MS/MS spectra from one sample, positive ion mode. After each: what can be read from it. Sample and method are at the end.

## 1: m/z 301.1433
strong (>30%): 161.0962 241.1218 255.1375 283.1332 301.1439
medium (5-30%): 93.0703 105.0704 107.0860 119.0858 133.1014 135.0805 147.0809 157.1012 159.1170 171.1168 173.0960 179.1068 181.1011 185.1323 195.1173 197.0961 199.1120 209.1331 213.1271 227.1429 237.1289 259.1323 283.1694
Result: Fragment formulas: 283.1332 C18H19O3+, 161.0962 C11H13O+. The ion is C18H21O4+. RT 7.0 min.

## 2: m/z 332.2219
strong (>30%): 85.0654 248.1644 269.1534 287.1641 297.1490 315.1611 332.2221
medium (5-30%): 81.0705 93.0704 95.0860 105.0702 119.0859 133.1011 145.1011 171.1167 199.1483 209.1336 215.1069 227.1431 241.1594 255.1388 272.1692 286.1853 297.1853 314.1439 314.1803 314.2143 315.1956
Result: The ion is C20H30NO3+. A better scan would help confirm this. RT 8.5 min.

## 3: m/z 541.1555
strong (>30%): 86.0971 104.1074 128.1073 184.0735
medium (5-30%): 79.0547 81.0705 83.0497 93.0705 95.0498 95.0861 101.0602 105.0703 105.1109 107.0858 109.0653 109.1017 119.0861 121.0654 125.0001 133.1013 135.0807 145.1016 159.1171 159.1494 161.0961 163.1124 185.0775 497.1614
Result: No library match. Formula: undetermined. Fragments with one fitting formula: 159.1494 C8H19N2O+, 128.1073 C7H14NO+, 107.0858 C8H11+, 104.1074 C5H14NO+, 86.0971 C5H12N+. RT 9.6 min.

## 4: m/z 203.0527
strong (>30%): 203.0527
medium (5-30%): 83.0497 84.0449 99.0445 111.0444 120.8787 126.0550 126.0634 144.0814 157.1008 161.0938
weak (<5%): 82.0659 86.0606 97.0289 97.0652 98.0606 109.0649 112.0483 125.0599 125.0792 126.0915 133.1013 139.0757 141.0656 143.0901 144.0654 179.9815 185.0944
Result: Best ion formula, uncertain: C6H12NaO6+. This spectrum alone may not be enough to confirm it. RT 0.8 min.

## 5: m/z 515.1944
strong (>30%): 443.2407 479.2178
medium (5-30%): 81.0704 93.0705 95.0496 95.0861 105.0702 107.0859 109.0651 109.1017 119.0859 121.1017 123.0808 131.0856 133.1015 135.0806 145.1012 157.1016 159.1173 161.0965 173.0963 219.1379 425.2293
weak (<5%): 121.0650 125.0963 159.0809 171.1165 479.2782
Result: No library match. Formula: undetermined. Fragments with one fitting formula: 107.0859 C8H11+, 105.0702 C8H9+, 95.0861 C7H11+, 93.0705 C7H9+, 81.0704 C6H9+. RT 10.4 min.

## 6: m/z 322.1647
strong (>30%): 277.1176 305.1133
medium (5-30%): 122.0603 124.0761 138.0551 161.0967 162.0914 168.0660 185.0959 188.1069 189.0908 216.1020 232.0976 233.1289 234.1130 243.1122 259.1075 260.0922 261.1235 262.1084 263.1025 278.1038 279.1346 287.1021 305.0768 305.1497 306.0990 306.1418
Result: Best ion formula, uncertain: C17H24NO5+. Much of the strong signal is not assigned to this ion. RT 1.7 min.

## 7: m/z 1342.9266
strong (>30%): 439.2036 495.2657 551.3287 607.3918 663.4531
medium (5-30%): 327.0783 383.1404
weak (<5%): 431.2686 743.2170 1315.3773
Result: Likely Tris(2,4-di-tert-butylphenyl)phosphate, CC(C)(C)c1ccc(OP(=O)(Oc2ccc(C(C)(C)C)cc2C(C)(C)C)Oc2ccc(C(C)(C)C)cc2C(C)(C)C)c(C(C)(C)C)c1 (C42H63O4P, [2M+NH4]+). This ion alone may not settle the call. RT 12.6 min.

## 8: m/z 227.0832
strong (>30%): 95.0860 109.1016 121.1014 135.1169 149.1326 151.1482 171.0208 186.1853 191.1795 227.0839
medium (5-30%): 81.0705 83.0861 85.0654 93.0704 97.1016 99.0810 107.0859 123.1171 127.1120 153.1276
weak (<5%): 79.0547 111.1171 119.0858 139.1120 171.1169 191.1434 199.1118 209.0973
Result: Best ion formula, uncertain: C13H16KO+. This ion alone may not settle the call. RT 9.7 min.

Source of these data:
Source given for the study: environmental samples
Instrument: Q Exactive
Preparation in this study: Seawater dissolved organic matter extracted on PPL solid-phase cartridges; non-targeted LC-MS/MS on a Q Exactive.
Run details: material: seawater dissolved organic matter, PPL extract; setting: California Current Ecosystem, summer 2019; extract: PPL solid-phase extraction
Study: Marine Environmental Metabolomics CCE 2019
